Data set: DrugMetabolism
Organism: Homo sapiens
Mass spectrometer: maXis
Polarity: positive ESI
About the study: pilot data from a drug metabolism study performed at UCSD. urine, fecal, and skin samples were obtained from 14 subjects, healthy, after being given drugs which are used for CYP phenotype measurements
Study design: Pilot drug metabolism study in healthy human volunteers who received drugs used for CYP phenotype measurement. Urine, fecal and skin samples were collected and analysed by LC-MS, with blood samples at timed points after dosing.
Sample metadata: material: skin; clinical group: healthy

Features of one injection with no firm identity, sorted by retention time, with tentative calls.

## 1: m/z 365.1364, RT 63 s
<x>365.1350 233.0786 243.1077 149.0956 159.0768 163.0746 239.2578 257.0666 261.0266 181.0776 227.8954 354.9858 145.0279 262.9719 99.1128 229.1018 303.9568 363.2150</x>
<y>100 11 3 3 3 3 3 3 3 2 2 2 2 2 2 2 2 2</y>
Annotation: Best ion formula, uncertain: C20H22NaO5+. Another ion of the same compound would help confirm this.

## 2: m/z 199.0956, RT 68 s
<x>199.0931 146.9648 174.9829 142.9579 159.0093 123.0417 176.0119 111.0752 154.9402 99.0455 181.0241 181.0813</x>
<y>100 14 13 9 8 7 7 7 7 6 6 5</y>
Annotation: Best ion formula, uncertain: C8H16NaO4+. Another ion of the same compound would help confirm this.

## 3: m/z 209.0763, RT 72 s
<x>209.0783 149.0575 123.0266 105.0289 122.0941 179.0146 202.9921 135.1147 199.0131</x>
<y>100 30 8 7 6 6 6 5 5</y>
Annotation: Best ion formula, uncertain: C9H14NaO4+. This scan alone may not settle the call.

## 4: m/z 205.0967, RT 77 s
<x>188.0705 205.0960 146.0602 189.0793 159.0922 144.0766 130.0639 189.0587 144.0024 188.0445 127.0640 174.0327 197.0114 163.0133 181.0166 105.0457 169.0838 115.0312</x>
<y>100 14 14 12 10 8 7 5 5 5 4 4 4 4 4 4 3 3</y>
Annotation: Likely Tryptophan, NC(Cc1c[nH]c2ccccc12)C(=O)O (C11H12N2O2, [M+H]+). Likely class: Indoles and derivatives.
Peaks: 205.0960 = C11H13N2O2+ (precursor); 188.0705 = C11H10NO2+ (loss of NH3); 159.0922 = C10H11N2+ tryptophan immonium; 146.0602 = C9H8NO+ (loss of C2H5NO); 130.0639 = C9H8N+ indolylmethyl (quinolinium)
Chance of each structure for C11H12N2O2 [M+H]+: 87% Tryptophan, NC(Cc1c[nH]c2ccccc12)C(=O)O; 13% not listed

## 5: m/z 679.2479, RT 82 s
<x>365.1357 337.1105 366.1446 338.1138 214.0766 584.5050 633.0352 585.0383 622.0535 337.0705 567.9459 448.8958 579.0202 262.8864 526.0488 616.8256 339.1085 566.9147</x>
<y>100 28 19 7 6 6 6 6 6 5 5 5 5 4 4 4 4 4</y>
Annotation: Best ion formula, uncertain: C35H35N8O5S+. This scan alone may not settle the call.
Chance of each structure for C35H34N8O5S [M+H]+: 19% [C-]#[N+]C(=Cc1cc2c(s1)-c1ccc(N(C)CCOC(=O)NCc3ccc(COc4nc(N)nc5nc[nH]c45)cc3)cc1C2(C)C)C(=O)OC; 8% COC(=O)C(C#N)=Cc1cc2c(s1)-c1ccc(N(C)CCOC(=O)NCc3ccc(COc4nc(N)nc5nc[nH]c45)cc3)cc1C2(C)C; 73% not listed

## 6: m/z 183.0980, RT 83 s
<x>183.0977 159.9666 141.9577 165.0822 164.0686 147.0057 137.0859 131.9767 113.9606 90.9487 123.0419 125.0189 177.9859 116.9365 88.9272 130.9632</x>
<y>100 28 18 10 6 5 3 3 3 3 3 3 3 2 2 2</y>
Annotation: Reads as inorganic or metal-containing ion. This scan alone may not settle the call.

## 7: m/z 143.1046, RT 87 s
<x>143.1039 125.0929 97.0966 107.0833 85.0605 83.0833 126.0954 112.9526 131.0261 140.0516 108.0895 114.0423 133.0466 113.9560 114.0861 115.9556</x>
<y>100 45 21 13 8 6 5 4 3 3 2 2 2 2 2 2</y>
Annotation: Best ion formula, uncertain: C6H16NaO2+. Another ion of the same compound would help confirm this.
Peaks: 143.1039 = C6H16NaO2+ (precursor); 125.0929 = C6H14NaO+ (loss of H2O)

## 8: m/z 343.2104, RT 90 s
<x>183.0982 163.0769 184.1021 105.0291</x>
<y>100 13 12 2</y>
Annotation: Ion formula C16H32NaO6+; adduct and structure open. This scan alone may not settle the call.
Peaks: 183.0982 = C8H16NaO3+

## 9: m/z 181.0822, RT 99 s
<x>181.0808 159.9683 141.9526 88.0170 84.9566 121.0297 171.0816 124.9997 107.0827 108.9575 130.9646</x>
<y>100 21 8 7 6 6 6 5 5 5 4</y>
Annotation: Reads as inorganic or metal-containing ion. This scan alone may not settle the call.

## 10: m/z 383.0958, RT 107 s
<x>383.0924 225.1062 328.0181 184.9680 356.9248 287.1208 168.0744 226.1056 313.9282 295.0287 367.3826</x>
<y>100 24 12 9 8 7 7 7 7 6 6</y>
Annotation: Best ion formula, uncertain: C15H20NaO10+. This scan alone may not settle the call.

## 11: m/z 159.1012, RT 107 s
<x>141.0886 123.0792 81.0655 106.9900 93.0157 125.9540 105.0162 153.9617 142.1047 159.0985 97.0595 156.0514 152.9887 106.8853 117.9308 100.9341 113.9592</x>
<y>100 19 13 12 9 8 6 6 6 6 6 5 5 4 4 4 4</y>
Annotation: Ion formula C8H15O3+; adduct and structure open. This scan alone may not settle the call.

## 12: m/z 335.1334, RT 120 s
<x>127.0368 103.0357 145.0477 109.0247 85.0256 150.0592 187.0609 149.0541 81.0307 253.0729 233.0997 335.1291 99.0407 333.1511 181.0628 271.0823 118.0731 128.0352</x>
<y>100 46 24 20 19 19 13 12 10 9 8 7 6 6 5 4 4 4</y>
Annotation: Ranked ion formulas (unconfirmed): C15H19N4O5+, score 0.10.

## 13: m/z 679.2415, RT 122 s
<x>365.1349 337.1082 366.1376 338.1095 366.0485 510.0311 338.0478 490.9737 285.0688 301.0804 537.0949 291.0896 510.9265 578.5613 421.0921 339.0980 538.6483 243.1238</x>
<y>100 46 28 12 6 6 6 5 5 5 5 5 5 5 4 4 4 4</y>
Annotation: Ranked ion formulas (unconfirmed): C36H39O13+, score 0.11.

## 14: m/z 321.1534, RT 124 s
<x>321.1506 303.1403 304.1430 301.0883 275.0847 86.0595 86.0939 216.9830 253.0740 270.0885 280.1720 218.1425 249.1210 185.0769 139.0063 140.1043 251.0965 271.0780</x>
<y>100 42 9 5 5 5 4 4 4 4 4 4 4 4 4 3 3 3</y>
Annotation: Neutral losses: H2O to 303.1403. Low-mass fragments fit 86.0595 C4H8NO+.

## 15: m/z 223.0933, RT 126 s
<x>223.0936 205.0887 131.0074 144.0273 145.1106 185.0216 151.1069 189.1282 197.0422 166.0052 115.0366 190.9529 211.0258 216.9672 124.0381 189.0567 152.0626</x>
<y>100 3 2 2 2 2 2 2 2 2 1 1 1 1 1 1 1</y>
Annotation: Ion formula C10H16NaO4+; adduct and structure open. This scan alone may not settle the call.

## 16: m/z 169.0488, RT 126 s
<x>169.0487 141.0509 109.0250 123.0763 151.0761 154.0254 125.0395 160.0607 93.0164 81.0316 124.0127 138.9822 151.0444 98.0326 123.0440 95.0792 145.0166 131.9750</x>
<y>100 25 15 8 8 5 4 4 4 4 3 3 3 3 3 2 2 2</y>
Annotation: C8H9O4+; most likely C8H8O4 as [M+H]+. No structure assigned.

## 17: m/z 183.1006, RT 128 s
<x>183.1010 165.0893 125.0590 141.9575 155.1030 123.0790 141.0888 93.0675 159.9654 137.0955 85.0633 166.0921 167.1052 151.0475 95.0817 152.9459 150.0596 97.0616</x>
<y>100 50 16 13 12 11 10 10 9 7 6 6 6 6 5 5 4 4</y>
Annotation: C10H15O3+; most likely C10H14O3 as [M+H]+. No structure assigned.
Peaks: 183.1010 = C10H15O3+ (precursor); 165.0893 = C10H13O2+ (loss of H2O); 141.0888 = C8H13O2+ (loss of C2H2O); 137.0955 = C9H13O+ (loss of CH2O2); 125.0590 = C7H9O2+ (loss of C3H6O); 123.0790 = C8H11O+ (loss of C2H4O2); 85.0633 = C5H9O+ (loss of C5H6O2)
Chance of each structure for C10H14O3 [M+H]+: 21% 2-(2-oxopropyl)-3-propan-2-yl-2H-furan-5-one, CC(=O)CC1OC(=O)C=C1C(C)C; 4% UNII-14V1A0283O, CC(=O)CCC1=CC(=O)OC1(C)C; 75% not listed

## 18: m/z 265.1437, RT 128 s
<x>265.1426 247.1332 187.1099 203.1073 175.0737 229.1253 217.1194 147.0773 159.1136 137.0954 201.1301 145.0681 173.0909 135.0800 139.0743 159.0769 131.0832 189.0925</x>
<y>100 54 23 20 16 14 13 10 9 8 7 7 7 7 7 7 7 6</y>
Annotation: C15H21O4+; most likely C15H20O4 as [M+H]+. No structure assigned.
Peaks: 265.1426 = C15H21O4+ (precursor); 247.1332 = C15H19O3+ (loss of H2O); 217.1194 = C14H17O2+ (loss of CH4O2); 203.1073 = C13H15O2+ (loss of C2H6O2); 187.1099 = C13H15O+ (loss of C2H6O3); 175.0737 = C11H11O2+ (loss of C4H10O2); 139.0743 = C8H11O2+; 137.0954 = C9H13O+; 135.0800 = C9H11O+; 131.0832 = C10H11+
Chance of each structure for C15H20O4 [M+H]+: 14% 14-Hydroxy-Parthenolide, C=C1C(=O)OC2C1CCC(CO)=CCCC1(C)OC21; 8% Coronopilin, C=C1C(=O)OC2C1CCC(C)C1(O)CCC(=O)C21C; 6% C=C1C(=O)OC2C1CC(O)C(C)=CCCC1(C)OC21; 72% not listed

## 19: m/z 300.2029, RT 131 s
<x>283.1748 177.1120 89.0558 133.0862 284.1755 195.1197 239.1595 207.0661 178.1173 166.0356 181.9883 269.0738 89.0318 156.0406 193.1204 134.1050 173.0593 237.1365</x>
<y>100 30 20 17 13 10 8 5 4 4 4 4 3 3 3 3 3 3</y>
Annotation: Best ion formula, uncertain: C12H30NO7+. Another ion of the same compound would help confirm this.
Peaks: 283.1748 = C12H27O7+ (loss of NH3); 133.0862 = C6H13O3+

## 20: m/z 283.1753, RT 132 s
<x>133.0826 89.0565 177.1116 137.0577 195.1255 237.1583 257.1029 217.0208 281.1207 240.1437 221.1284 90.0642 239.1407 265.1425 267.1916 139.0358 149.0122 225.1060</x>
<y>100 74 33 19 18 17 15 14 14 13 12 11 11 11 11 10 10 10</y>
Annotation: Ion formula C12H27O7+; adduct and structure open. Some main peaks are unassigned, so the spectrum may be mixed.

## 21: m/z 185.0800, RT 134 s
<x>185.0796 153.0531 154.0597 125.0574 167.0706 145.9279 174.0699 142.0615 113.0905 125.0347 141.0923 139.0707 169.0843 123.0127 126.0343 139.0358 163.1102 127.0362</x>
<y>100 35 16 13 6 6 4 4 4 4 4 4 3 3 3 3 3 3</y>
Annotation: C9H13O4+; most likely C9H12O4 as [M+H]+. No structure assigned.
Peaks: 185.0796 = C9H13O4+ (precursor); 167.0706 = C9H11O3+ (loss of H2O); 153.0531 = C8H9O3+ (loss of CH4O); 125.0574 = C7H9O2+ (loss of C2H4O2)
Chance of each structure for C9H12O4 [M+H]+: 13% 3,4,5-Trimethoxyphenol, COc1cc(O)cc(OC)c1OC; 6% 6-hydroxy-4-methoxy-4,5,6,7-tetrahydro-1-benzofuran-3-one, COC1CC(O)CC2=C1C(=O)CO2; 5% 2,4,5-trimethoxyphenol, COc1cc(OC)c(OC)cc1O; 76% not listed

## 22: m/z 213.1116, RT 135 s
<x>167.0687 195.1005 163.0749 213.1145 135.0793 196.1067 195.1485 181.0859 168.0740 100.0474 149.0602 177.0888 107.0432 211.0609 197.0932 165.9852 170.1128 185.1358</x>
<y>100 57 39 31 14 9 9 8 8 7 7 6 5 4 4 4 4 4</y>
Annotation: [M+H]+ of C11H16O4; best candidate, uncertain: 4-(3-hydroxypropyl)-2,6-dimethoxyphenol, COc1cc(CCCO)cc(OC)c1O. Likely class: Phenols.
Peaks: 195.1005 = C11H15O3+ (loss of H2O); 181.0859 = C10H13O3+ (loss of CH4O); 177.0888 = C11H13O2+ (loss of 2 H2O); 167.0687 = C9H11O3+ (loss of C2H6O); 163.0749 = C10H11O2+ (loss of CH6O2); 149.0602 = C9H9O2+ (loss of C2H8O2); 135.0793 = C9H11O+ (loss of C2H6O3)
Chance of each structure for C11H16O4 [M+H]+: 55% 4-(3-hydroxypropyl)-2,6-dimethoxyphenol, COc1cc(CCCO)cc(OC)c1O; 45% not listed

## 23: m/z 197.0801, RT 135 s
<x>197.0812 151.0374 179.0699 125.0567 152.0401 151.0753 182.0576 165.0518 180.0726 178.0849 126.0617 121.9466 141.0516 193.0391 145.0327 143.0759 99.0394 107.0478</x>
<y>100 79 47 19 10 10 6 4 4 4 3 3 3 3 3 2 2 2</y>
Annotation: C10H13O4+; most likely C10H12O4 as [M+H]+. No structure assigned. This scan alone may not settle the call.
Peaks: 197.0812 = C10H13O4+ (precursor); 179.0699 = C10H11O3+ (loss of H2O); 151.0753 = C9H11O2+ (loss of CH2O2); 151.0374 = C8H7O3+ (loss of C2H6O)
Chance of each structure for C10H12O4 [M+H]+: 28% beta-Hydroxypropiovanillone, COc1cc(C(=O)CCO)ccc1O; 4% Ethyl vanillate, CCOC(=O)c1ccc(O)c(OC)c1; 3% 2,4'-dihydroxy-3'-methoxypropiophenone, COc1cc(C(=O)C(C)O)ccc1O; 65% not listed

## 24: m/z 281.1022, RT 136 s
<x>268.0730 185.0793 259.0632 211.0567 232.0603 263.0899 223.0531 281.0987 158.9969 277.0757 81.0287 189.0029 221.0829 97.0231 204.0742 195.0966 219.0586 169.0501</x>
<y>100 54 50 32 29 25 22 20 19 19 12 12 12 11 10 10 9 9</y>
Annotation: Best ion formula, uncertain: C14H17O6+. May be an in-source fragment. Some main peaks are unassigned, so the spectrum may be mixed.

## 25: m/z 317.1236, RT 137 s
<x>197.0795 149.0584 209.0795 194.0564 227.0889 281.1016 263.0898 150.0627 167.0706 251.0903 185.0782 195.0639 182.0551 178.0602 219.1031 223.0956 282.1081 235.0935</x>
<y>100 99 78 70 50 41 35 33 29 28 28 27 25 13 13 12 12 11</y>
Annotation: C14H21O8+; most likely C14H20O8 as [M+H]+. No structure assigned.
Peaks: 281.1016 = C14H17O6+ (loss of 2 H2O); 263.0898 = C14H15O5+ (loss of 3 H2O); 251.0903 = C13H15O5+ (loss of CH6O3); 235.0935 = C13H15O4+ (loss of CH6O4); 227.0889 = C11H15O5+ (loss of C3H6O3); 223.0956 = C12H15O4+ (loss of C2H6O4); 209.0795 = C11H13O4+; 197.0795 = C10H13O4+; 195.0639 = C10H11O4+; 185.0782 = C9H13O4+; 167.0706 = C9H11O3+; 149.0584 = C9H9O2+
